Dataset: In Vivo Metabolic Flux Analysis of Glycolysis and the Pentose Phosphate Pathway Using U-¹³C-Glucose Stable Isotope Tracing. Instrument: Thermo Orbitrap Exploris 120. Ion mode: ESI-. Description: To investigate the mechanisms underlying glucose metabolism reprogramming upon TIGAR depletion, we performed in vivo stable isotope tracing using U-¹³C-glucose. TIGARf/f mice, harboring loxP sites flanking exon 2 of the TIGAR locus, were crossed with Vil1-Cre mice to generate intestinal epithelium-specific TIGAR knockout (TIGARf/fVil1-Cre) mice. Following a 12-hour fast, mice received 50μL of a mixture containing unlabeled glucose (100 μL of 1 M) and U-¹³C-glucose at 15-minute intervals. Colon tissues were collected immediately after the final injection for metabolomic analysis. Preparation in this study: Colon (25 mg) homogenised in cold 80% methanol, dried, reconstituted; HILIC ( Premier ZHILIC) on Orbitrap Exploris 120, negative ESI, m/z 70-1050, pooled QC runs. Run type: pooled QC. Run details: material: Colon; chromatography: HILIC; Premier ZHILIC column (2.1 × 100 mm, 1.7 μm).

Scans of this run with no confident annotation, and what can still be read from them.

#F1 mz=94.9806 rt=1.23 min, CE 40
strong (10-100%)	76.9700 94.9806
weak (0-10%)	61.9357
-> Likely formula CH4O3S ([M-H]-, ion CH3O3S-). A better scan would help confirm this. Confidence 0.71.
Peak assignments: 94.9806 CH3O3S- (precursor); 76.9700 CHO2S-
Structure candidates for CH4O3S [M-H]-, most likely first: 0.23 Methanesulfonic acid, CS(=O)(=O)O; 0.77 other

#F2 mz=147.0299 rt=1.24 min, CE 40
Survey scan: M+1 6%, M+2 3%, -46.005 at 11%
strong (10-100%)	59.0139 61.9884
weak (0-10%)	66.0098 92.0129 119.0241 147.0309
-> Composition C5H7O5-; not identified further. Much of the strong signal is not assigned to this ion.

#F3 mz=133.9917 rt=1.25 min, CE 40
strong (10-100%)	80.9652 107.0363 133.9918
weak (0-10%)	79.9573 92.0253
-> [M-H]- of C3H5NO3S, probably 2-cyanoethanesulfonic acid, N#CCCS(=O)(=O)O. Likely class: Organic sulfonic acids and derivatives. Confidence 0.77. The spectrum may be mixed.
Peak assignments: 133.9918 C3H4NO3S- (precursor); 80.9652 HO3S-
Structure candidates for C3H5NO3S [M-H]-, most likely first: 0.77 2-cyanoethanesulfonic acid, N#CCCS(=O)(=O)O; 0.23 other

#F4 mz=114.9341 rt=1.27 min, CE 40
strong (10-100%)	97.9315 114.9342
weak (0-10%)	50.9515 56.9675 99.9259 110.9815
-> Reads as inorganic or metal-containing ion. Confidence 0.65.

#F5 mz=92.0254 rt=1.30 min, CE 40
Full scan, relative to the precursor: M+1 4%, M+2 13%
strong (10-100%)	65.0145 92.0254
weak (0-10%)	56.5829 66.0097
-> Likely formula C4H3N3 ([M-H]-, ion C4H2N3-). Confidence 0.99.
Peak assignments: 92.0254 C4H2N3- (precursor); 65.0145 C3HN2-

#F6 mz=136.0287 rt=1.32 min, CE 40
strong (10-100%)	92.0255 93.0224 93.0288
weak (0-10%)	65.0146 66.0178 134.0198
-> No confident formula. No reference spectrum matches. The spectrum may be mixed.

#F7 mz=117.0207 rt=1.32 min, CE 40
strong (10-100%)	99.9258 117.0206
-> Composition C5HN4-; not identified further. Possibly formed in the source. The spectrum may be mixed.

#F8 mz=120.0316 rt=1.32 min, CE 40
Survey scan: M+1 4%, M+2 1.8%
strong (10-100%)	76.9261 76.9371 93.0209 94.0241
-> Likely formula C4H3N5 ([M-H]-, ion C4H2N5-). Much of the strong signal is not assigned to this ion.

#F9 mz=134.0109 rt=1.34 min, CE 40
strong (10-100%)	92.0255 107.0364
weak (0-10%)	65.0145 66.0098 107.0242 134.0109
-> No confident formula. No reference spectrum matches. The spectrum may be mixed.

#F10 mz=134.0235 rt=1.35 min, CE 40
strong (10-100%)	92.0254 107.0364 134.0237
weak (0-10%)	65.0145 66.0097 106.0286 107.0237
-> Small ions: 92.0254 C4H2N3-. No confident formula. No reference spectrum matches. The spectrum may be mixed.

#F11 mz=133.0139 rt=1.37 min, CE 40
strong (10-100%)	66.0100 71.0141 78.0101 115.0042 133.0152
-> Best ion formula, uncertain: C4H5O5-. Confidence 0.83. The spectrum may be mixed.
Peak assignments: 133.0152 C4H5O5- (precursor); 115.0042 C4H3O4-; 71.0141 C3H3O2-

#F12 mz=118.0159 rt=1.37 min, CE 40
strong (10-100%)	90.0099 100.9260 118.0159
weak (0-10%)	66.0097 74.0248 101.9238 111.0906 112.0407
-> Small ions: 74.0248 C2H4NO2-. No confident formula. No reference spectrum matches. The spectrum may be mixed.

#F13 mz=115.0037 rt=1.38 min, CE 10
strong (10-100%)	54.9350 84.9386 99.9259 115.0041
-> Best ion formula, uncertain: C4H3O4-. The spectrum may be mixed.

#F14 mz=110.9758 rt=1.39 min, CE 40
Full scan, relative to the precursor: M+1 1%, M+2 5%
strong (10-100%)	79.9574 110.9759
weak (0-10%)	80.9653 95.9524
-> [M-H]- of CH4O4S, probably Methyl bisulfate, COS(=O)(=O)O. Likely class: Organic sulfuric acids and derivatives. Confidence 0.81.
Peak assignments: 110.9759 CH3O4S- (precursor); 80.9653 HO3S-
Structure candidates for CH4O4S [M-H]-, most likely first: 0.81 Methyl bisulfate, COS(=O)(=O)O; 0.19 other

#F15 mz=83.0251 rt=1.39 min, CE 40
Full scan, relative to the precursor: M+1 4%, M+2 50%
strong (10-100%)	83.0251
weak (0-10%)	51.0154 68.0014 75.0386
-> Likely formula C3H4N2O ([M-H]-, ion C3H3N2O-).

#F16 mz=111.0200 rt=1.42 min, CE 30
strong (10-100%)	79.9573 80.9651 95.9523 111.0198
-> Reads as inorganic or metal-containing ion. Confidence 0.80. The spectrum may be mixed.

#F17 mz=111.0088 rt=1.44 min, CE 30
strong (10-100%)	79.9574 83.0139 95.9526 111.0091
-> Likely formula C5H4O3 ([M-H]-, ion C5H3O3-). The spectrum may be mixed.

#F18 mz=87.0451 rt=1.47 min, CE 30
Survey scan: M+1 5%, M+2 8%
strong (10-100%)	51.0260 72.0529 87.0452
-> Composition C4H7O2-; not identified further. Possibly formed in the source.

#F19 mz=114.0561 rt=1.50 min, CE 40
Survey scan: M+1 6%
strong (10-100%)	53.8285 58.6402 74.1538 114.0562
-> Best ion formula, uncertain: C5H8NO2-. A better scan would help confirm this.

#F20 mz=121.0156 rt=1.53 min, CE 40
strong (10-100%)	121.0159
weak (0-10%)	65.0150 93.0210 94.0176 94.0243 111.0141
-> Best ion formula, uncertain: C4HN4O-. The spectrum may be mixed.

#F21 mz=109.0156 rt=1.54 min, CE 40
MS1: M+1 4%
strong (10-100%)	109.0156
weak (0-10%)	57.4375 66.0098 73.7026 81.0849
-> Best ion formula, uncertain: C3HN4O-. A better scan would help confirm this.

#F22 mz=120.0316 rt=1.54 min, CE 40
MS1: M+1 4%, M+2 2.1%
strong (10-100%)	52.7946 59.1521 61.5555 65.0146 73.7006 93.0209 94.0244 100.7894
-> Likely formula C4H3N5 ([M-H]-, ion C4H2N5-). Much of the strong signal is not assigned to this ion.

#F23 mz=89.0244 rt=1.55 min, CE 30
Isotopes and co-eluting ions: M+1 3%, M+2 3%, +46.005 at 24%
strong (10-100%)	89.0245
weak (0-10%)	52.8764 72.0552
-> Composition C3H5O3-; not identified further. A better scan would help confirm this.

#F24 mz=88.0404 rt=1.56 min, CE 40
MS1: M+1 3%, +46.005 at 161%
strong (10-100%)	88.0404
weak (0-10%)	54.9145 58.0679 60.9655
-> Likely formula C3H7NO2 ([M-H]-, ion C3H6NO2-).

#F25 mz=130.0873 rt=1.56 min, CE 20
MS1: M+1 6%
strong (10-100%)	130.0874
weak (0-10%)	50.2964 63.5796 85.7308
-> Best ion formula, uncertain: C6H12NO2-. A better scan would help confirm this.

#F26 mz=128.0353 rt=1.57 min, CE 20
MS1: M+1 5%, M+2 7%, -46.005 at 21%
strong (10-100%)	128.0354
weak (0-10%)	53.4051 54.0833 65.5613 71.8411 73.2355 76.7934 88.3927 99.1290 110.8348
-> Composition C5H6NO3-; not identified further. A better scan would help confirm this.

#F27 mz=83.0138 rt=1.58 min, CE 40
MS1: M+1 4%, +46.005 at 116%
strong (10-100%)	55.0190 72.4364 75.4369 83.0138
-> Composition C4H3O2-; not identified further. Possibly formed in the source. Confidence 0.94.
Peak assignments: 83.0138 C4H3O2- (precursor); 55.0190 C3H3O-

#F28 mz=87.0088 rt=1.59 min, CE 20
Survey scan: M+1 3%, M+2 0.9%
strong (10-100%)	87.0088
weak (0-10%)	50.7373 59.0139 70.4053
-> Composition C3H3O3-; not identified further. Possibly formed in the source.

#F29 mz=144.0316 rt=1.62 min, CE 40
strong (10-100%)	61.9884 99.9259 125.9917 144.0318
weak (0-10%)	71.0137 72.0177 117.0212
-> Best ion formula, uncertain: C6H2N5-. The spectrum may be mixed.

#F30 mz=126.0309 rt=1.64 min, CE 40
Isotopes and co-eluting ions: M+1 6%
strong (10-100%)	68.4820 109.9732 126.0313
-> Best ion formula, uncertain: C4H4N3O2-. Another ion of the same compound would help confirm this.
